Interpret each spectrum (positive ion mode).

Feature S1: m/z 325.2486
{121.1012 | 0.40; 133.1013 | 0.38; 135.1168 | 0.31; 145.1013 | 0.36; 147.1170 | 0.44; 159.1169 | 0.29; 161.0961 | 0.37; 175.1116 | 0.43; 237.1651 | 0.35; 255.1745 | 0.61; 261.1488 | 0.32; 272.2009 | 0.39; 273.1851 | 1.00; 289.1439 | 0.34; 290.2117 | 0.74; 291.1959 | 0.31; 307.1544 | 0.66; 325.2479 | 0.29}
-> Likely formula C18H32N2O3 ([M+H]+, ion C18H33N2O3+). This scan alone may not settle the call. RT 7.0 min.
Assigned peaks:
- 325.2479 C18H33N2O3+ precursor
- 290.2117 C18H28NO2+ (loss of H2O + NH3)
- 272.2009 C18H26NO+ (loss of 2 H2O + NH3)
- 175.1116 C12H15O+
- 161.0961 C11H13O+
- 159.1169 C12H15+
- 147.1170 C11H15+
- 145.1013 C11H13+
- 135.1168 C10H15+
- 133.1013 C10H13+
- 121.1012 C9H13+

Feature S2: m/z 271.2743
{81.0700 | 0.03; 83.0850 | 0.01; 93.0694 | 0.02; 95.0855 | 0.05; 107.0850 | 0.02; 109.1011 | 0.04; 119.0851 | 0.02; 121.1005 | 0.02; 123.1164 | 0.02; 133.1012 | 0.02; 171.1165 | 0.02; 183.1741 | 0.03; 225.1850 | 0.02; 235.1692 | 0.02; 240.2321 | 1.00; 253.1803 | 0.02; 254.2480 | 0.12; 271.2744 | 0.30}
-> Tentatively N-[3-(methylamino)propyl]dodecanamide, CCCCCCCCCCCC(=O)NCCCNC or a related isomer (C16H34N2O, [M+H]+). RT 8.6 min.
Assigned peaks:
- 271.2744 C16H35N2O+ precursor
- 254.2480 C16H32NO+ (loss of NH3)
- 240.2321 C15H30NO+ (loss of CH5N)
- 95.0855 C7H11+
Structure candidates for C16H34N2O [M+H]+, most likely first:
- 0.65 N-[3-(methylamino)propyl]dodecanamide, CCCCCCCCCCCC(=O)NCCCNC
- 0.35 not listed

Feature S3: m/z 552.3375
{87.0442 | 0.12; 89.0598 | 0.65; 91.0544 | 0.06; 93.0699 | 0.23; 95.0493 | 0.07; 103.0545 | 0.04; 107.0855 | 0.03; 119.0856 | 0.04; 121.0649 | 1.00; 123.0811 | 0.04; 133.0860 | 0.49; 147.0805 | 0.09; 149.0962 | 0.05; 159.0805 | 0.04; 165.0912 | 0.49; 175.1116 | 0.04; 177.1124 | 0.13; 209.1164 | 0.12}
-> [M+NH4]+ of C26H46O11, probably OCCOCCOCCOCCOCCOCCOCCOCCOCCOCCOc1ccccc1. Likely class: Phenol ethers. RT 7.1 min.
Assigned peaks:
- 209.1164 C12H17O3+
- 177.1124 C8H17O4+
- 165.0912 C10H13O2+
- 149.0962 C10H13O+
- 147.0805 C10H11O+
- 133.0860 C6H13O3+
- 121.0649 C8H9O+
- 119.0856 C9H11+
- 103.0545 C8H7+
- 95.0493 C6H7O+
- 93.0699 C7H9+
- 91.0544 C7H7+
- 89.0598 C4H9O2+
- 87.0442 C4H7O2+
Structure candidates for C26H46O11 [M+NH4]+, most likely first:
- 0.74 OCCOCCOCCOCCOCCOCCOCCOCCOCCOCCOc1ccccc1
- 0.26 not listed

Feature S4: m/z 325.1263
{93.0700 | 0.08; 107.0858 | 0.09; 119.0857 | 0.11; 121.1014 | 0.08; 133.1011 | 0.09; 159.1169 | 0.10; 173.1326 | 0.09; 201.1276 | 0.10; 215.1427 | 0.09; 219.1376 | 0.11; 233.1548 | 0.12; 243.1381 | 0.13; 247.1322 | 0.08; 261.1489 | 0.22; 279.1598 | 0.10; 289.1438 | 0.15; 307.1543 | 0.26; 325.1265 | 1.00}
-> Small ions: 173.1326 C13H17+, 159.1169 C12H15+, 133.1011 C10H13+, 121.1014 C9H13+, 119.0857 C9H11+, 107.0858 C8H11+, 93.0700 C7H9+. RT 6.6 min.

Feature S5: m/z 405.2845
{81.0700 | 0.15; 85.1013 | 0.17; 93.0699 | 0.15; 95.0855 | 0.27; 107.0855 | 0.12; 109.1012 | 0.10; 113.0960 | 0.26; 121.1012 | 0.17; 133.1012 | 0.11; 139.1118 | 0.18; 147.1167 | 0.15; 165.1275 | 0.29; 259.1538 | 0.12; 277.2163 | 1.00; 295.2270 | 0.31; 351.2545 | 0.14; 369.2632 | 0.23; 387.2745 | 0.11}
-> Tentatively the lipid MG 18:1;O3 (C21H40O7, [M+H]+). RT 8.4 min.
Assigned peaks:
- 387.2745 C21H39O6+ (loss of H2O)
- 369.2632 C21H37O5+ (loss of 2 H2O)
- 295.2270 C18H31O3+
- 277.2163 C18H29O2+
- 259.1538 C13H23O5+
- 165.1275 C11H17O+
- 147.1167 C11H15+
- 139.1118 C9H15O+
- 133.1012 C10H13+
- 121.1012 C9H13+
- 113.0960 C7H13O+
- 109.1012 C8H13+
- 107.0855 C8H11+
- 95.0855 C7H11+
- 93.0699 C7H9+
- 85.1013 C6H13+
- 81.0700 C6H9+

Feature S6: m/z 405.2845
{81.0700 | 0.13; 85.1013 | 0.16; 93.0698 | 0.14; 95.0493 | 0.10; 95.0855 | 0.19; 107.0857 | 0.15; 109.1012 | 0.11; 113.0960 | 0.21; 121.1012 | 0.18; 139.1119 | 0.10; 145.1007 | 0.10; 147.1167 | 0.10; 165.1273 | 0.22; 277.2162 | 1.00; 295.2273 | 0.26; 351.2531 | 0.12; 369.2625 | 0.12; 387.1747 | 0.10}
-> Tentatively the lipid MG 18:1;O3 (C21H40O7, [M+H]+). RT 7.7 min.
Assigned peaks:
- 369.2625 C21H37O5+ (loss of 2 H2O)
- 351.2531 C21H35O4+ (loss of 3 H2O)
- 295.2273 C18H31O3+
- 277.2162 C18H29O2+
- 165.1273 C11H17O+
- 147.1167 C11H15+
- 145.1007 C11H13+
- 139.1119 C9H15O+
- 121.1012 C9H13+
- 113.0960 C7H13O+
- 109.1012 C8H13+
- 107.0857 C8H11+
- 95.0855 C7H11+
- 95.0493 C6H7O+
- 93.0698 C7H9+
- 85.1013 C6H13+
- 81.0700 C6H9+

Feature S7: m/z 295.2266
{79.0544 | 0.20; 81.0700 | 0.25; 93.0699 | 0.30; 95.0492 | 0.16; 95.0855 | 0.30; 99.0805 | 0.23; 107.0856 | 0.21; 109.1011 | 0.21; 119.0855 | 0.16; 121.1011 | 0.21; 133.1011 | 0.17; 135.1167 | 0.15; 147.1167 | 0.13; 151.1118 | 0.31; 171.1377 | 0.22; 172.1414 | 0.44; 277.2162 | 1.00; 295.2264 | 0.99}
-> Likely formula C18H30O3 ([M+H]+, ion C18H31O3+). RT 8.7 min.
Assigned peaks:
- 295.2264 C18H31O3+ precursor
- 277.2162 C18H29O2+ (loss of H2O)
- 171.1377 C10H19O2+
- 151.1118 C10H15O+
- 147.1167 C11H15+
- 135.1167 C10H15+
- 133.1011 C10H13+
- 121.1011 C9H13+
- 119.0855 C9H11+
- 109.1011 C8H13+
- 107.0856 C8H11+
- 99.0805 C6H11O+
- 95.0855 C7H11+
- 95.0492 C6H7O+
- 93.0699 C7H9+
- 81.0700 C6H9+
- 79.0544 C6H7+

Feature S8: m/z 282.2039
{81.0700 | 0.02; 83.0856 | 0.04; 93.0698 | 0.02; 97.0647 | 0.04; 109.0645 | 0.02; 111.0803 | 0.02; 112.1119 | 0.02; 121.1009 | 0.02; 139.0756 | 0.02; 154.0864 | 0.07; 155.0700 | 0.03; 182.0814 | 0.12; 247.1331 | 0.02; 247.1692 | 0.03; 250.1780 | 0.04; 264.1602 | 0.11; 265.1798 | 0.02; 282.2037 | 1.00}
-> Best ion formula, uncertain: C14H29NNaO3+. This ion alone may not settle the call. RT 8.7 min.

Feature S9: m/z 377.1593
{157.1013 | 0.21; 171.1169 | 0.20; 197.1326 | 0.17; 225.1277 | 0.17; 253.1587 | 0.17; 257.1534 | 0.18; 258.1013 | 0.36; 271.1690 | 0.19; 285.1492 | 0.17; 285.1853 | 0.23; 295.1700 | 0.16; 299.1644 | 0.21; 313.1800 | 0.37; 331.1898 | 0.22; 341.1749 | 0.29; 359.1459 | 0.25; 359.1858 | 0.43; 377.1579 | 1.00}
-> Likely formula C20H24O7 ([M+H]+, ion C20H25O7+). RT 7.6 min.
Assigned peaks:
- 377.1579 C20H25O7+ precursor
- 299.1644 C19H23O3+ (loss of CH2O4)
- 285.1492 C18H21O3+ (loss of C2H4O4)
- 271.1690 C18H23O2+
- 257.1534 C17H21O2+
- 253.1587 C18H21O+
- 225.1277 C16H17O+
- 197.1326 C15H17+
- 171.1169 C13H15+
- 157.1013 C12H13+

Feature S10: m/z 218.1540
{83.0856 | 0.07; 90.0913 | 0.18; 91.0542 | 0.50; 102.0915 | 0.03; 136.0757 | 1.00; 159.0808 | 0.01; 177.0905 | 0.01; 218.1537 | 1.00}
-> [M+H]+ of C14H19NO, probably N-Cyclohexyl-2-phenylacetamide, O=C(Cc1ccccc1)NC1CCCCC1. Likely class: Benzene and substituted derivatives. RT 8.3 min.
Assigned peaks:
- 218.1537 C14H20NO+ precursor
- 136.0757 C8H10NO+ (loss of C6H10)
- 91.0542 C7H7+ benzyl/tropylium
- 90.0913 C4H12NO+
- 83.0856 C6H11+
Structure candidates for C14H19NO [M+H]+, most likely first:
- 0.74 N-Cyclohexyl-2-phenylacetamide, O=C(Cc1ccccc1)NC1CCCCC1
- 0.26 not listed

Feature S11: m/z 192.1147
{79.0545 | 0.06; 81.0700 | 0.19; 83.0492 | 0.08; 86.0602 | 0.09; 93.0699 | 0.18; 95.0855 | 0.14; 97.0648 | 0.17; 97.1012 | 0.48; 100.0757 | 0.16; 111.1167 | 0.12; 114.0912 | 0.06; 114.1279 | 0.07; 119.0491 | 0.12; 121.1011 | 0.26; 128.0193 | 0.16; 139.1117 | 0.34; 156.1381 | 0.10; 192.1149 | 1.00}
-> Likely formula C9H18ClNO ([M+H]+, ion C9H19ClNO+). RT 7.7 min.
Assigned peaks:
- 192.1149 C9H19ClNO+ precursor
- 156.1381 C9H18NO+ (loss of HCl)
- 114.1279 C7H16N+ (loss of C2H3ClO)
- 114.0912 C6H12NO+ (loss of C3H7Cl)
- 111.1167 C8H15+ (loss of CH4ClNO)
- 100.0757 C5H10NO+ (loss of C4H9Cl)
- 97.1012 C7H13+ (loss of C2H6ClNO)
- 97.0648 C6H9O+ (loss of C3H10ClN)
- 95.0855 C7H11+ (loss of C2H8ClNO)
- 93.0699 C7H9+ (loss of C2H10ClNO)
- 86.0602 C4H8NO+
- 83.0492 C5H7O+
- 81.0700 C6H9+
- 79.0545 C6H7+
Structure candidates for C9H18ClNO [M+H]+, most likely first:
- 0.44 9-chlorononanamide, NC(=O)CCCCCCCCCl
- 0.56 not listed

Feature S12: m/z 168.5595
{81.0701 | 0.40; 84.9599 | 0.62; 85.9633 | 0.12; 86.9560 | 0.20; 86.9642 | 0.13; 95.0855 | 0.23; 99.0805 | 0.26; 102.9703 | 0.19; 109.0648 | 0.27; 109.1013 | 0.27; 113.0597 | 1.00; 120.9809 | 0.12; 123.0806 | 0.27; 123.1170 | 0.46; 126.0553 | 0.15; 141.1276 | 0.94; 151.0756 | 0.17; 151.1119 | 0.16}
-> Reads as inorganic or metal-containing ion. This scan alone may not settle the call. RT 7.4 min.

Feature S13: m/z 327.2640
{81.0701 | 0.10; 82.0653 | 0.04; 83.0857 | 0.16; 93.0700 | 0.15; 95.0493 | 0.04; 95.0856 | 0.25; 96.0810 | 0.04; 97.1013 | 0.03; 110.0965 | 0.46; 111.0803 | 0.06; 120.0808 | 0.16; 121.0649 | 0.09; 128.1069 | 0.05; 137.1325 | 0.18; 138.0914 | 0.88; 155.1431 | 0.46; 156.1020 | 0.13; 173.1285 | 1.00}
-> Best ion formula, uncertain: C18H35N2O3+. RT 7.6 min.
Assigned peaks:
- 173.1285 C8H17N2O2+
- 156.1020 C8H14NO2+
- 155.1431 C10H19O+
- 138.0914 C8H12NO+
- 137.1325 C10H17+
- 128.1069 C7H14NO+
- 121.0649 C8H9O+
- 120.0808 C8H10N+
- 111.0803 C7H11O+
- 110.0965 C7H12N+
- 96.0810 C6H10N+
- 95.0856 C7H11+
- 95.0493 C6H7O+
- 93.0700 C7H9+
- 83.0857 C6H11+
- 82.0653 C5H8N+
- 81.0701 C6H9+

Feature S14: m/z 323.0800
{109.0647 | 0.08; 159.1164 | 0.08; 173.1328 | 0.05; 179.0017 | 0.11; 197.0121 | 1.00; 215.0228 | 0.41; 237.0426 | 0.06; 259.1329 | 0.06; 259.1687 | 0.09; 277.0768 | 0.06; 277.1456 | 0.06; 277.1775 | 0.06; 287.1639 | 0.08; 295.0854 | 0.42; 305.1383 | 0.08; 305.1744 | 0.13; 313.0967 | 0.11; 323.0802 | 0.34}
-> Reads as metal adduct ion. This scan alone may not settle the call. RT 7.7 min.

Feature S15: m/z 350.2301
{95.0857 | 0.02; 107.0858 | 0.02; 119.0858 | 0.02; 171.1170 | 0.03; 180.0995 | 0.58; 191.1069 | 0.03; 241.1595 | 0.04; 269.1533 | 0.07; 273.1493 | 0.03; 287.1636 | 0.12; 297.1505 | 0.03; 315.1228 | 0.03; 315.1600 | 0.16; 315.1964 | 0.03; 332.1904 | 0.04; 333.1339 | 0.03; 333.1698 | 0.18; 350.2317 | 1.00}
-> Tentatively the lipid FA 16:1;O amide of glycine (C18H33NO4, [M+Na]+). This ion alone may not settle the call. RT 7.7 min.
Assigned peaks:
- 350.2317 C18H33NNaO4+ precursor
- 241.1595 C17H21O+
- 191.1069 C12H15O2+
- 180.0995 C8H15NNaO2+
- 171.1170 C13H15+
- 119.0858 C9H11+
- 95.0857 C7H11+

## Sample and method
Source given for the study: environmental samples
Acquired on: Q Exactive
Method: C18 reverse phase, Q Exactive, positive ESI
Extract: solid phase extraction (PPL), methanol
Material: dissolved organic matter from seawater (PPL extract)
Dataset: Lab ETNP 2017 and 2018
Accession: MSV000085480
